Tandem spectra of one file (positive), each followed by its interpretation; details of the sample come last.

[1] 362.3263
large (>30%): 362.327 [C20H44NO4+ (precursor)], 300.290 [C18H38NO2+ loss of C2H6O2]. medium (10-30%): 256.264 [C16H34NO+]. small (<10%): 70.066 [C4H8N+], 88.076 [C4H10NO+], 132.102 [C6H14NO2+], 146.118 [C7H16NO2+], 301.293, 102.092 [C5H12NO+], 257.267, 57.071 [C4H9+], 212.237 [C14H30N+], 344.315 [C20H42NO3+ loss of H2O], 71.086 [C5H11+].
-> [M+H]+ of C20H43NO4; a weak lead is CCCCCCCCCCCCN(CCOCCO)CCOCCO or something close to it. Likely class: Organonitrogen compounds. RT 2.1 min.
Chance of each structure for C20H43NO4 [M+H]+: CCCCCCCCCCCCN(CCOCCO)CCOCCO: 56% | not listed: 44%

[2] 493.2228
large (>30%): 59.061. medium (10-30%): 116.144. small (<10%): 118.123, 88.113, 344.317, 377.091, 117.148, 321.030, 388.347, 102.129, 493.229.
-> Low-mass fragments fit 118.123 C6H16NO+, 116.144 C7H18N+, 88.113 C5H14N+, 59.061 C2H7N2+. RT 2.1 min.

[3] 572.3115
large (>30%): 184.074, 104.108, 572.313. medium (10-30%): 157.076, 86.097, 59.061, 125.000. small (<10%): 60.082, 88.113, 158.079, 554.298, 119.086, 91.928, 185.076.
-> Low-mass fragments fit 104.108 C5H14NO+, 88.113 C5H14N+, 86.097 C5H12N+, 60.082 C3H10N+, 59.061 C2H7N2+. Often a marker: 104.108 (choline); isomers are possible. Tentative formulas, best first: C34H42N3O5+ 0.25. RT 2.0 min.

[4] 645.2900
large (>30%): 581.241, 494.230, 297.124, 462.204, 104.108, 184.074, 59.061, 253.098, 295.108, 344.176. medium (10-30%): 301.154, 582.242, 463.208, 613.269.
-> Neutral losses: CH4O to 613.269. Low-mass fragments fit 104.108 C5H14NO+, 59.061 C2H7N2+. Often a marker: 104.108 (choline); isomers are possible. RT 2.0 min.

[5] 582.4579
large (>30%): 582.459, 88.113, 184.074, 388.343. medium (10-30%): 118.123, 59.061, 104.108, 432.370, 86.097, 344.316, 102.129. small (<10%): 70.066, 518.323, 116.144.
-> Low-mass fragments fit 118.123 C6H16NO+, 116.144 C7H18N+, 104.108 C5H14NO+, 102.129 C6H16N+, 88.113 C5H14N+, 86.097 C5H12N+, 70.066 C4H8N+, 59.061 C2H7N2+. Often a marker: 104.108 (choline); isomers are possible. RT 2.1 min.

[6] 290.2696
large (>30%): 290.270 [C16H36NO3+ (precursor)], 228.233 [C14H30NO+ loss of C2H6O2]. medium (10-30%): 88.077 [C4H10NO+]. small (<10%): 102.092 [C5H12NO+], 259.108, 227.082, 70.066 [C4H8N+], 77.016, 229.236, 91.031, 89.016, 272.260 [C16H34NO2+ loss of H2O], 102.128 [C6H16N+], 165.032.
-> [M+H]+ of C16H35NO3; probably 2-[decyl-[2-(2-hydroxyethoxy)ethyl]amino]ethanol, CCCCCCCCCCN(CCO)CCOCCO or a near isomer. RT 2.0 min.
Chance of each structure for C16H35NO3 [M+H]+: 2-[decyl-[2-(2-hydroxyethoxy)ethyl]amino]ethanol, CCCCCCCCCCN(CCO)CCOCCO: 72% | not listed: 28%

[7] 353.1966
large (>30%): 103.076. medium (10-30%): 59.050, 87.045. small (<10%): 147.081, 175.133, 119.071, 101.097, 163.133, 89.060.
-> Tentative formulas, best first: C19H29O6+ 0.65. If right, neutral C19H28O6, [M+H]+. Under C19H29O6+: assigned ions: 175.133 C9H19O3+, 147.081 C10H11O+, 103.076 C5H11O2+, 87.045 C4H7O2+, 59.050 C3H7O+. RT 2.0 min.

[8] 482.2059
large (>30%): 465.181 [C20H35O8P2+ loss of NH3], 331.131, 433.155 [C19H31O7P2+ loss of CH7NO]. medium (10-30%): 175.016 [C6H8O4P+], 83.050 [C5H7O+], 117.010, 387.194, 466.185, 377.092, 409.118 [C16H27O8P2+ loss of C4H11N], 181.026 [C5H10O5P+], 165.032 [C5H10O4P+]. small (<10%): 189.032 [C7H10O4P+], 147.021 [C5H8O3P+].
-> Tentative composition C20H38NO8P2+. RT 2.1 min.

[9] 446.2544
large (>30%): 119.086 [C9H11+], 149.024 [C8H5O3+]. medium (10-30%): 135.081 [C9H11O+], 59.061, 415.213 [C24H31O6+ loss of CH5N], 107.086 [C8H11+]. small (<10%): 88.113, 120.089, 69.034 [C4H5O+], 167.034 [C8H7O4+], 281.138 [C15H21O5+], 102.128, 71.086, 85.102.
-> C25H36NO6+; most likely C25H32O6 as [M+NH4]+. No structure assigned. This scan alone may not settle the call. RT 2.0 min.
Chance of each structure for C25H32O6 [M+NH4]+: Cc1ccc(C2OC(C(O)CO)C3OC(c4ccc(C)c(C)c4)OC(C)C3O2)cc1C: 12% | Cc1ccc(C2OC3COC(c4ccc(C(C)C)cc4)OC3C(C(O)CO)O2)cc1C: 8% | Cc1ccc(C2OCC3OC(c4ccc(C(C)C)cc4)OC(C(O)CO)C3O2)cc1C: 5% | not listed: 75%

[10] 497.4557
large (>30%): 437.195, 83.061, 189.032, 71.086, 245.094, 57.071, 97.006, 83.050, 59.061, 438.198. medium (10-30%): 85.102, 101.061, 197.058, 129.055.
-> Composition C31H61O4+; not identified further. This scan alone may not settle the call. RT 2.1 min.

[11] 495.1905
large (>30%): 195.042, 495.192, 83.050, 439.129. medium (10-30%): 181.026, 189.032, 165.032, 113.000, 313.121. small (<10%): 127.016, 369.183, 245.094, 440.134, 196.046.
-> Neutral losses: C4H8 to 439.129. Tentative formulas, best first: C21H37O9P2+ 0.21. RT 2.1 min.

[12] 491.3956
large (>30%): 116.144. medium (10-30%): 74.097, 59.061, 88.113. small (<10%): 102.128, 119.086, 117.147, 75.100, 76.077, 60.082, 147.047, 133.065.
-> Low-mass fragments fit 116.144 C7H18N+, 102.128 C6H16N+, 88.113 C5H14N+, 74.097 C4H12N+, 59.061 C2H7N2+. Tentative formulas, best first: C28H51N4O3+ 0.41. RT 2.0 min.

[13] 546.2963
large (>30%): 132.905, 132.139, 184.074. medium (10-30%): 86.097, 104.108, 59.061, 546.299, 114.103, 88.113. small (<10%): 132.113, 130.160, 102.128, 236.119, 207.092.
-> Low-mass fragments fit 132.139 C7H18NO+, 132.113 C5H14N3O+, 130.160 C8H20N+, 104.108 C5H14NO+, 102.128 C6H16N+, 88.113 C5H14N+, 86.097 C5H12N+, 59.061 C2H7N2+. Often a marker: 104.108 (choline); isomers are possible. RT 2.1 min.

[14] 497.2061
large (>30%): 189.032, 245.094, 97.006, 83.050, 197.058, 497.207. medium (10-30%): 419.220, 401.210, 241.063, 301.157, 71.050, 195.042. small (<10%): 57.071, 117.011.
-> Reads as calcium adduct ion (CaC18H39N3O8S+). RT 2.1 min.

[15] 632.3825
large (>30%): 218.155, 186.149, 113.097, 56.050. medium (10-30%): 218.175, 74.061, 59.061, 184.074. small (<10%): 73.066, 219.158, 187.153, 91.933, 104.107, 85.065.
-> Low-mass fragments fit 104.107 C5H14NO+, 74.061 C3H8NO+, 59.061 C2H7N2+, 56.050 C3H6N+. RT 2.0 min.

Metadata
Organism: Homo sapiens
MS platform: Q-Exactive
Preparation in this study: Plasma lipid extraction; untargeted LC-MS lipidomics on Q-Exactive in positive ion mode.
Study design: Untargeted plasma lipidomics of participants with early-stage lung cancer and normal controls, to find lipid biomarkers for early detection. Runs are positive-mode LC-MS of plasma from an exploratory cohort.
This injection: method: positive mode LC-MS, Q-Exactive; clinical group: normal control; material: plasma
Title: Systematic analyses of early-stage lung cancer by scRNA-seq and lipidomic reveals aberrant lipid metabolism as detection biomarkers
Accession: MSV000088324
